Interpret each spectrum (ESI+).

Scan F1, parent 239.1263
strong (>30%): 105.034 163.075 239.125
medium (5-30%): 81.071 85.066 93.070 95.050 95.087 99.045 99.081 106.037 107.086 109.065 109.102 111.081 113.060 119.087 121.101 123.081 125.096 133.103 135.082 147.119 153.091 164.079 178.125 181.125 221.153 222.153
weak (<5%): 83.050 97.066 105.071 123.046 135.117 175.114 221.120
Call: Small ions: 121.101 C9H13+, 113.060 C6H9O2+, 111.081 C7H11O+, 109.102 C8H13+, 109.065 C7H9O+, 107.086 C8H11+, 99.081 C6H11O+, 99.045 C5H7O2+, 95.050 C6H7O+, 93.070 C7H9+, 81.071 C6H9+. It comes off at 4.0 min.

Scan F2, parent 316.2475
strong (>30%): 95.086 [C7H11+] 198.188 212.201 [C13H26NO+ loss of C4H8O3] 213.204
medium (5-30%): 81.070 [C6H9+] 83.086 [C6H11+] 85.065 [C5H9O+] 91.056 93.070 [C7H9+] 95.051 97.065 [C6H9O+] 99.045 99.082 101.061 105.071 107.087 109.065 [C7H9O+] 109.102 [C8H13+] 111.081 [C7H11O+] 113.096 [C7H13O+] 119.087 121.067 123.081 125.098 127.077 133.101 [C10H13+ loss of C7H21NO4] 139.077 141.093 149.060 [C9H9O2+ loss of C8H25NO2] 151.114 167.109 185.084 189.114 199.172 226.216 [C14H28NO+ loss of C3H6O3] 253.144
Call: Tentative composition C17H34NO4+. A better scan would help confirm this. (p = 0.77). It comes off at 4.0 min.

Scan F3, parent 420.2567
strong (>30%): 95.086 [C7H11+] 97.102 [C7H13+] 125.096 189.112 [C9H17O4+] 215.127 [C11H19O4+] 227.128 [C12H19O4+ loss of C8H19NO4] 245.138 [C12H21O5+ loss of C8H17NO3] 385.222 [C20H33O7+ loss of H2O + NH3]
medium (5-30%): 81.070 [C6H9+] 83.086 [C6H11+] 93.070 [C7H9+] 95.050 [C6H7O+] 97.065 [C6H9O+] 99.044 [C5H7O2+] 107.086 [C8H11+] 109.065 [C7H9O+] 109.101 [C8H13+] 111.081 [C7H11O+] 121.101 [C9H13+] 123.042 123.081 135.081 [C9H11O+] 139.112 [C9H15O+] 141.091 [C8H13O2+] 149.096 [C10H13O+] 153.091 [C9H13O2+] 159.103 167.106 [C10H15O2+] 175.098 213.112 [C11H17O4+] 228.131 229.143 [C12H21O4+ loss of C8H17NO4] 231.122 [C11H19O5+ loss of C9H19NO3] 246.141 363.214 386.225
Call: Tentative composition C20H38NO8+. It comes off at 4.0 min.

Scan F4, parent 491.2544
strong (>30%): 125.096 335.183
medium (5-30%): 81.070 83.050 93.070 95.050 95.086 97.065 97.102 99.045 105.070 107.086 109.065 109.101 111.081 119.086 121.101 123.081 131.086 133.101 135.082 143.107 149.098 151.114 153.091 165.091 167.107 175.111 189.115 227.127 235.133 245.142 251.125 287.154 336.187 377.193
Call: Small ions: 133.101 C10H13+, 131.086 C10H11+, 121.101 C9H13+, 119.086 C9H11+, 111.081 C7H11O+, 109.101 C8H13+, 109.065 C7H9O+, 107.086 C8H11+, 105.070 C8H9+, 99.045 C5H7O2+, 97.102 C7H13+, 97.065 C6H9O+, 95.086 C7H11+, 95.050 C6H7O+, 93.070 C7H9+, 83.050 C5H7O+, 81.070 C6H9+. It comes off at 4.1 min.

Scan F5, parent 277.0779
strong (>30%): 165.070 [C13H9+ loss of C6H5Cl] 233.132 277.078 [C19H14Cl+ precursor]
medium (5-30%): 81.070 91.055 [C7H7+ loss of C12H7Cl] 93.070 [C7H9+ loss of C12H5Cl] 95.086 99.081 105.070 [C8H9+ loss of C11H5Cl] 107.086 109.065 109.101 117.070 [C9H9+ loss of C10H5Cl] 119.086 121.101 133.101 135.081 135.117 149.096 149.133 155.086 [C12H11+ loss of C7H3Cl] 166.073 191.086 [C15H11+ loss of C4H3Cl] 199.031 [C13H8Cl+ loss of C6H6] 241.101 [C19H13+ loss of HCl] 242.108 [C19H14+•]
weak (<5%): 79.055 [C6H7+ loss of C13H7Cl] 84.081 123.081 125.096 145.101 147.117 163.112 218.109 243.112 259.170
Call: Tentatively (2-Chlorophenyl)diphenylmethanol, OC(c1ccccc1)(c1ccccc1)c1ccccc1Cl (C19H15ClO, [M+H-H2O]+). Likely class: Triphenyl compounds. (p = 0.65). It comes off at 4.1 min.
Candidates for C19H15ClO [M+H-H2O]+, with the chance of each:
(2-Chlorophenyl)diphenylmethanol, OC(c1ccccc1)(c1ccccc1)c1ccccc1Cl (65%)
(4-chlorophenyl)-diphenylmethanol, OC(c1ccccc1)(c1ccccc1)c1ccc(Cl)cc1 (3%)
none of these (32%)

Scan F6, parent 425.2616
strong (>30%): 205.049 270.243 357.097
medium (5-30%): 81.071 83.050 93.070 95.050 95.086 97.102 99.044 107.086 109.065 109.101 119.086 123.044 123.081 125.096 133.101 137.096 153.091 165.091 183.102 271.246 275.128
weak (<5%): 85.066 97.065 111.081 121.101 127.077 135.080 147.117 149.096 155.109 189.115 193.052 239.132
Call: Small ions: 137.096 C9H13O+, 133.101 C10H13+, 123.044 C7H7O2+, 119.086 C9H11+, 109.101 C8H13+, 109.065 C7H9O+, 107.086 C8H11+, 99.044 C5H7O2+, 97.102 C7H13+, 95.086 C7H11+, 95.050 C6H7O+, 93.070 C7H9+, 83.050 C5H7O+, 81.071 C6H9+. It comes off at 4.1 min.

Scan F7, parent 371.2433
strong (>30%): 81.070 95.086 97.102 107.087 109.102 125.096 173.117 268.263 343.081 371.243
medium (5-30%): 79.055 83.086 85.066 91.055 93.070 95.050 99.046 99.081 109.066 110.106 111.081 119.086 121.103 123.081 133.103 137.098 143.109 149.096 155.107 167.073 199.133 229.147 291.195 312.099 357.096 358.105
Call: Small ions: 173.117 C9H17O3+, 155.107 C9H15O2+, 119.086 C9H11+, 111.081 C7H11O+, 109.102 C8H13+, 99.081 C6H11O+, 97.102 C7H13+, 95.086 C7H11+, 95.050 C6H7O+, 93.070 C7H9+, 91.055 C7H7+, 83.086 C6H11+, 81.070 C6H9+, 79.055 C6H7+. Formula candidates: C20H35O6+ (score 0.38, explains 70%). It comes off at 4.1 min.

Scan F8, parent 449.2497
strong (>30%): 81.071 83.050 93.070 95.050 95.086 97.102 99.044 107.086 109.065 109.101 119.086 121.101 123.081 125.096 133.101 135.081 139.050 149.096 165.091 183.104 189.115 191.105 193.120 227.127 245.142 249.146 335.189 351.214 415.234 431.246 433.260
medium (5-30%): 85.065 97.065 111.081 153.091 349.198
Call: Small ions: 139.050 C6H7N2O2+, 135.081 C9H11O+, 133.101 C10H13+, 121.101 C9H13+, 119.086 C9H11+, 111.081 C7H11O+, 109.101 C8H13+, 109.065 C7H9O+, 107.086 C8H11+, 99.044 C5H7O2+, 97.102 C7H13+, 97.065 C6H9O+, 95.086 C7H11+, 95.050 C6H7O+, 93.070 C7H9+, 85.065 C5H9O+, 83.050 C5H7O+, 81.071 C6H9+. It comes off at 4.1 min.

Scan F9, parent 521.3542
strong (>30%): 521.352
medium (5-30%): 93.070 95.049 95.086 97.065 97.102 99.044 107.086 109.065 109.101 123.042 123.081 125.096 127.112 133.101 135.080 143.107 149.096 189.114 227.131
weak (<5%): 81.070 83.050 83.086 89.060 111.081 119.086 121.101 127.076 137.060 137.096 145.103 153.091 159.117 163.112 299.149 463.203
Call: Small ions: 159.117 C12H15+, 135.080 C9H11O+, 133.101 C10H13+, 127.112 C8H15O+, 127.076 C7H11O2+, 121.101 C9H13+, 119.086 C9H11+, 111.081 C7H11O+, 109.101 C8H13+, 109.065 C7H9O+, 107.086 C8H11+, 99.044 C5H7O2+, 97.102 C7H13+, 97.065 C6H9O+, 95.086 C7H11+, 95.049 C6H7O+, 93.070 C7H9+, 89.060 C4H9O2+, 83.086 C6H11+, 83.050 C5H7O+, 81.070 C6H9+. Often a marker: 89.060 (polyethylene glycol unit); isomers are possible. Formula candidates: C24H49N4O8+ (score 0.16, explains 100%). It comes off at 4.1 min.

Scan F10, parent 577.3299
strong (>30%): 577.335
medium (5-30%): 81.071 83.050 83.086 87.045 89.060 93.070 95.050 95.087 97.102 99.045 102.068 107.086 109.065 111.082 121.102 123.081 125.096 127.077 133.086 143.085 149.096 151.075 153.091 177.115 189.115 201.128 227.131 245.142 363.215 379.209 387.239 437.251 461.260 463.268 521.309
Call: Small ions: 149.096 C10H13O+, 143.085 C11H11+, 133.086 C6H13O3+, 121.102 C9H13+, 109.065 C7H9O+, 107.086 C8H11+, 97.102 C7H13+, 95.050 C6H7O+, 93.070 C7H9+, 89.060 C4H9O2+, 87.045 C4H7O2+, 83.086 C6H11+, 83.050 C5H7O+. Often a marker: 133.086 (polyethylene glycol unit), 89.060 (polyethylene glycol unit); isomers are possible. It comes off at 4.1 min.

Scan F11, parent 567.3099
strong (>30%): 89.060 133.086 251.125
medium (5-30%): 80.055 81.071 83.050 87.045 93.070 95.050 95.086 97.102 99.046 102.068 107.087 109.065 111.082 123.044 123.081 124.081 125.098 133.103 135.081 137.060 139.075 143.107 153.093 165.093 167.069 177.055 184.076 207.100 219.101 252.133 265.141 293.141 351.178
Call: Small ions: 143.107 C8H15O2+, 135.081 C9H11O+, 133.086 C6H13O3+, 109.065 C7H9O+, 97.102 C7H13+, 95.086 C7H11+, 95.050 C6H7O+, 93.070 C7H9+, 89.060 C4H9O2+, 87.045 C4H7O2+, 83.050 C5H7O+. Often a marker: 133.086 (polyethylene glycol unit), 89.060 (polyethylene glycol unit); isomers are possible. It comes off at 4.2 min.

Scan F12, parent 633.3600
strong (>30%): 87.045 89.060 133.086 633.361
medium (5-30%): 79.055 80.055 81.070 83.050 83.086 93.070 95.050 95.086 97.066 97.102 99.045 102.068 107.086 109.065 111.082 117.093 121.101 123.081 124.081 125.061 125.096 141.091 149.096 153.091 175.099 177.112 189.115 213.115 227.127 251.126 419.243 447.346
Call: Small ions: 141.091 C8H13O2+, 133.086 C6H13O3+, 121.101 C9H13+, 109.065 C7H9O+, 107.086 C8H11+, 99.045 C5H7O2+, 97.102 C7H13+, 95.086 C7H11+, 95.050 C6H7O+, 93.070 C7H9+, 89.060 C4H9O2+, 87.045 C4H7O2+, 83.086 C6H11+, 83.050 C5H7O+, 81.070 C6H9+, 79.055 C6H7+. Often a marker: 133.086 (polyethylene glycol unit), 89.060 (polyethylene glycol unit); isomers are possible. Formula candidates: C33H54NaO10+ (score 0.16, explains 83%). It comes off at 4.2 min.

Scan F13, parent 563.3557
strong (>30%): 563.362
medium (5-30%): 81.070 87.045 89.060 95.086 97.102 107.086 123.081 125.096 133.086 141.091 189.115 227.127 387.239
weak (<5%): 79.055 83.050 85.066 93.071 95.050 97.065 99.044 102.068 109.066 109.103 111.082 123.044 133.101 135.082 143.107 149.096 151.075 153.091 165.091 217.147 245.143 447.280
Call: Small ions: 149.096 C10H13O+, 143.107 C8H15O2+, 141.091 C8H13O2+, 133.101 C10H13+, 133.086 C6H13O3+, 107.086 C8H11+, 99.044 C5H7O2+, 97.102 C7H13+, 97.065 C6H9O+, 95.086 C7H11+, 95.050 C6H7O+, 93.071 C7H9+, 89.060 C4H9O2+, 87.045 C4H7O2+, 83.050 C5H7O+, 81.070 C6H9+, 79.055 C6H7+. Often a marker: 133.086 (polyethylene glycol unit), 89.060 (polyethylene glycol unit); isomers are possible. Formula candidates: C27H51N2O10+ (score 0.09, explains 92%). It comes off at 4.2 min.

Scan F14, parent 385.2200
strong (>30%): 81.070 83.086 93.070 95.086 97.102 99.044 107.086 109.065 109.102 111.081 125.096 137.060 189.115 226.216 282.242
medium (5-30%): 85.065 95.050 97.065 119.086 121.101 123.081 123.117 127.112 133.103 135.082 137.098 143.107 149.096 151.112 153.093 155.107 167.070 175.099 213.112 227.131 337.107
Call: Small ions: 155.107 C9H15O2+, 143.107 C8H15O2+, 127.112 C8H15O+, 123.117 C9H15+, 121.101 C9H13+, 119.086 C9H11+, 111.081 C7H11O+, 109.102 C8H13+, 109.065 C7H9O+, 107.086 C8H11+, 99.044 C5H7O2+, 97.102 C7H13+, 97.065 C6H9O+, 95.086 C7H11+, 95.050 C6H7O+, 93.070 C7H9+, 85.065 C5H9O+, 83.086 C6H11+, 81.070 C6H9+. It comes off at 4.2 min.

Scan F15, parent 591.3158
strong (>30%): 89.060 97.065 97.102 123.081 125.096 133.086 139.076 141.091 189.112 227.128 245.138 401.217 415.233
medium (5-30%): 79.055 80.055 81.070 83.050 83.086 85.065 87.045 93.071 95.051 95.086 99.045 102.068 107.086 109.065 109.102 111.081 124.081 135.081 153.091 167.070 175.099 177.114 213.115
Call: Formula candidates: C32H47O10+ (score 0.79, explains 96%). Top candidate: [M+H]+ of C32H46O10. If C32H47O10+: fragments: 415.233 C21H35O8+, 401.217 C20H33O8+, 245.138 C12H21O5+, 227.128 C12H19O4+, 189.112 C9H17O4+, 167.070 C9H11O3+, 153.091 C9H13O2+, 141.091 C8H13O2+, 139.076 C8H11O2+, 135.081 C9H11O+, 133.086 C6H13O3+, 111.081 C7H11O+, 109.102 C8H13+, 109.065 C7H9O+, 107.086 C8H11+, 99.045 C5H7O2+, 97.102 C7H13+, 97.065 C6H9O+, 95.086 C7H11+, 89.060 C4H9O2+, 87.045 C4H7O2+, 85.065 C5H9O+, 83.086 C6H11+, 83.050 C5H7O+, 81.070 C6H9+, 79.055 C6H7+. It comes off at 4.2 min.

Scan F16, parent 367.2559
strong (>30%): 367.256 [C18H36N2NaO4+ precursor]
medium (5-30%): 142.047 [C4H9NNaO3+] 309.251 [C16H34N2NaO2+ loss of C2H2O2]
weak (<5%): 81.071 [C6H9+] 85.065 [C5H9O+] 93.070 [C7H9+] 95.050 [C6H7O+] 95.086 [C7H11+] 97.065 [C6H9O+] 99.044 [C5H7O2+] 105.072 107.086 [C8H11+] 109.066 109.101 [C8H13+] 111.081 [C7H11O+] 119.086 [C9H11+] 121.101 [C9H13+] 123.081 125.096 133.103 135.080 [C9H11O+] 137.096 [C9H13O+] 143.051 149.096 [C10H13O+] 151.112 [C10H15O+] 153.093 163.112 [C11H15O+] 165.091 [C10H13O2+] 167.109 183.101 [C10H15O3+ loss of C8H21N2NaO] 226.216 [C14H28NO+ loss of C4H8NNaO3] 227.220 310.254 323.267 [C17H36N2NaO2+ loss of CO2] 349.206 349.252
Call: Tentatively CCCCCCCCCCCC(=O)NCCN(CCO)CC(=O)O or a related isomer (C18H36N2O4, [M+Na]+). (p = 0.60). It comes off at 4.2 min.
Candidates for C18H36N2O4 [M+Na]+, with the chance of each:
CCCCCCCCCCCC(=O)NCCN(CCO)CC(=O)O (60%)
none of these (40%)

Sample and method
Organism: Homo sapiens
Mass spectrometer: Q Exactive
Study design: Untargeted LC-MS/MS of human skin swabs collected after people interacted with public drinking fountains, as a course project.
Material: skin swab
Dataset: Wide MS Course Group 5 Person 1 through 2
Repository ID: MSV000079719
